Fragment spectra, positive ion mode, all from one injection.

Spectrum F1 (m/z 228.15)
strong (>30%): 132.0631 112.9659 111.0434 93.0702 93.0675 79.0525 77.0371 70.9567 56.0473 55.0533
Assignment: By mass alone: 93.0702 C7H9+. RT 6.8 min.

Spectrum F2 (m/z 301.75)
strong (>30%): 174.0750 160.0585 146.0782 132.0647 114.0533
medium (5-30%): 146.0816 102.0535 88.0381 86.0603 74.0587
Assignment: By mass alone: 86.0603 C4H8NO+. RT 6.8 min.

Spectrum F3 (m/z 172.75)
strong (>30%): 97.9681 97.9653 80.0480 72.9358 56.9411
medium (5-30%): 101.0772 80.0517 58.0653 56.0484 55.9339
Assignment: Likely inorganic or metal-containing ion. This scan alone may not settle the call. RT 6.8 min.

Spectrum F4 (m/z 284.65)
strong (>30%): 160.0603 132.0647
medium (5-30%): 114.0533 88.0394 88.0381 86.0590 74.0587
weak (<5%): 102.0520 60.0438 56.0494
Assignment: Not annotated. RT 6.8 min.

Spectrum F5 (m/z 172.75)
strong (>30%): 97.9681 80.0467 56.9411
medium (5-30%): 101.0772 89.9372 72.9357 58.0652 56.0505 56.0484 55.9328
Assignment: Likely inorganic or metal-containing ion. This scan alone may not settle the call. RT 6.8 min.

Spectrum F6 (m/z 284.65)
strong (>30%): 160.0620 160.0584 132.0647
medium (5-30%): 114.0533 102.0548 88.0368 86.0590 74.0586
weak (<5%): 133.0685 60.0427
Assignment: Not annotated. RT 6.8 min.

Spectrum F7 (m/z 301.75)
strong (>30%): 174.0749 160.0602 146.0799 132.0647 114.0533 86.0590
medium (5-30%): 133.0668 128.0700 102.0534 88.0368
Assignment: No confident match or formula. RT 6.8 min.

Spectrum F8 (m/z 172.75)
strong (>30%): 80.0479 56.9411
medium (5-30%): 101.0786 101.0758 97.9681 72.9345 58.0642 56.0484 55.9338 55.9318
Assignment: Likely inorganic or metal-containing ion. This scan alone may not settle the call. RT 6.8 min.

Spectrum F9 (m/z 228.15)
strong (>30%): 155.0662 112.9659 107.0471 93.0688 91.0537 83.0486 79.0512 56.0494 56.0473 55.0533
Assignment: By mass alone: 56.0494 C3H6N+. RT 6.8 min.

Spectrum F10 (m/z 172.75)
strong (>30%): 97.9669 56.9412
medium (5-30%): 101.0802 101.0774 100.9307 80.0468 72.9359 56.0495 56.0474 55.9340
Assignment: Likely inorganic or metal-containing ion. This scan alone may not settle the call. RT 6.8 min.

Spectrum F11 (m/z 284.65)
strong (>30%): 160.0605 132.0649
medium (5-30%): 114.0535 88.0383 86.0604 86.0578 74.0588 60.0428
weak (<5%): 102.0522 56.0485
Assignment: No confident match or formula. RT 6.8 min.

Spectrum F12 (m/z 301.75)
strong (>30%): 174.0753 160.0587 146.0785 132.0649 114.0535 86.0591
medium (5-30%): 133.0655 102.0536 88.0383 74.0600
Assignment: By mass alone: 74.0600 C3H8NO+. RT 6.8 min.

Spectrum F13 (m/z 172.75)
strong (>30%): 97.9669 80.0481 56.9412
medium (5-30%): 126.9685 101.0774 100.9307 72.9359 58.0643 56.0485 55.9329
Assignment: Likely inorganic or metal-containing ion. This scan alone may not settle the call. RT 6.8 min.

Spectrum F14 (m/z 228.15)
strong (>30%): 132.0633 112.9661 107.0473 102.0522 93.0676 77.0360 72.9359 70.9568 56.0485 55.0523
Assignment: Unknown. RT 6.8 min.

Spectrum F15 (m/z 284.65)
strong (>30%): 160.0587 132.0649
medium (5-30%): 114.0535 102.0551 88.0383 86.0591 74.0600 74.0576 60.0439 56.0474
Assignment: By mass alone: 74.0600 C3H8NO+. RT 6.8 min.

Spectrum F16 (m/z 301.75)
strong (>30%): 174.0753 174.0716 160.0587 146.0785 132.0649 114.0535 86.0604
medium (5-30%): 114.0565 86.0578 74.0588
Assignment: By mass alone: 86.0604 C4H8NO+. RT 6.8 min.

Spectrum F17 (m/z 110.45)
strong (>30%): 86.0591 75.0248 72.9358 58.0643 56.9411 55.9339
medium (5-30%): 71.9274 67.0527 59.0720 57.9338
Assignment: Not annotated. RT 6.8 min.

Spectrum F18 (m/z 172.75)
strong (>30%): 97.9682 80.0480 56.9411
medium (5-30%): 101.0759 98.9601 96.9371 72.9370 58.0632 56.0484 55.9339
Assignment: Likely inorganic or metal-containing ion. This scan alone may not settle the call. RT 6.8 min.

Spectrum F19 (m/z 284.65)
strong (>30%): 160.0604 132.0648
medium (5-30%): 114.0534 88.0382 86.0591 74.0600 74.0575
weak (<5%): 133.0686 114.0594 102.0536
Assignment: By mass alone: 74.0600 C3H8NO+. RT 6.8 min.

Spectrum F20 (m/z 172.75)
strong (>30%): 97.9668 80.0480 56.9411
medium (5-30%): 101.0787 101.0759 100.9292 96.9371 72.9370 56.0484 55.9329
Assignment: Likely inorganic or metal-containing ion. RT 6.8 min.

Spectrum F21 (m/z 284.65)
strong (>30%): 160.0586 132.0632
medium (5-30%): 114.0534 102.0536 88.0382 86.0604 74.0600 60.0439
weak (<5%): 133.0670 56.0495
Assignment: By mass alone: 74.0600 C3H8NO+. RT 6.8 min.

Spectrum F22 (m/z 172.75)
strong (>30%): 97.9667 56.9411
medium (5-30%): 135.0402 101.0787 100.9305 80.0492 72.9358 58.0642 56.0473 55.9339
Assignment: Likely inorganic or metal-containing ion. RT 6.9 min.

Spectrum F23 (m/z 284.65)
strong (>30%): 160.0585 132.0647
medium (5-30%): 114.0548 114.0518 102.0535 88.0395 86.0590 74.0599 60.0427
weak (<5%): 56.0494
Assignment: By mass alone: 74.0599 C3H8NO+. RT 6.9 min.

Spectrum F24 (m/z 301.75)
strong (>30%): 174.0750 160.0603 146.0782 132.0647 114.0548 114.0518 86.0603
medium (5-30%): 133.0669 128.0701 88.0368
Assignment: By mass alone: 86.0603 C4H8NO+. RT 6.9 min.

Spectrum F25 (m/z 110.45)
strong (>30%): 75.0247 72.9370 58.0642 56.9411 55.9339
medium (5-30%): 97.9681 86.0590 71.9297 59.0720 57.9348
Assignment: No annotation. RT 6.9 min.

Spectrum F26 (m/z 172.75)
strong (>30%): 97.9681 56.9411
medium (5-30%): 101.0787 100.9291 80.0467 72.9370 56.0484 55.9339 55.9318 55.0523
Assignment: Likely inorganic or metal-containing ion. RT 6.9 min.

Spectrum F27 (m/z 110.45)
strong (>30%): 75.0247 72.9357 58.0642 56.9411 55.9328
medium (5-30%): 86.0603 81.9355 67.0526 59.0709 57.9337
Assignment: Not annotated. RT 6.9 min.

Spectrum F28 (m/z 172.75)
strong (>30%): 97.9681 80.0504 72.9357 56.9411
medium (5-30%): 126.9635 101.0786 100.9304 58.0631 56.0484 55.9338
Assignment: Likely inorganic or metal-containing ion. This scan alone may not settle the call. RT 6.9 min.

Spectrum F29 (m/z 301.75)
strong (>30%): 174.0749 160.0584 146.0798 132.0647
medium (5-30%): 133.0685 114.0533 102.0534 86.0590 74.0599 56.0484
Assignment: By mass alone: 74.0599 C3H8NO+. RT 6.9 min.

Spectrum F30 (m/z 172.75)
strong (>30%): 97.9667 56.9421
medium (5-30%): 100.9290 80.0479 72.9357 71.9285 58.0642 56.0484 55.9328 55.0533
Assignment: Likely inorganic or metal-containing ion. This scan alone may not settle the call. RT 6.9 min.

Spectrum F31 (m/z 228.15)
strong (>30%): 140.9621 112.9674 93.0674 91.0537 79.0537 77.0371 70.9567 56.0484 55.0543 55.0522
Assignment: By mass alone: 55.0543 C4H7+. RT 6.9 min.

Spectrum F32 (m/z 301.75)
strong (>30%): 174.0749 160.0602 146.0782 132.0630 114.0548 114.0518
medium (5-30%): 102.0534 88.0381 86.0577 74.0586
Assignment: No confident match or formula. RT 6.9 min.

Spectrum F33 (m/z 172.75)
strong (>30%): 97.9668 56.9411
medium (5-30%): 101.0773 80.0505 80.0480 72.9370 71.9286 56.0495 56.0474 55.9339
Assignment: Likely inorganic or metal-containing ion. RT 6.9 min.

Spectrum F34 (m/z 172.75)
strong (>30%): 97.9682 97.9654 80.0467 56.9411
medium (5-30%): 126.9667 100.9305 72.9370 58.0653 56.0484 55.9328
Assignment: Likely inorganic or metal-containing ion. RT 6.9 min.

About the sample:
Study organism: Water
Study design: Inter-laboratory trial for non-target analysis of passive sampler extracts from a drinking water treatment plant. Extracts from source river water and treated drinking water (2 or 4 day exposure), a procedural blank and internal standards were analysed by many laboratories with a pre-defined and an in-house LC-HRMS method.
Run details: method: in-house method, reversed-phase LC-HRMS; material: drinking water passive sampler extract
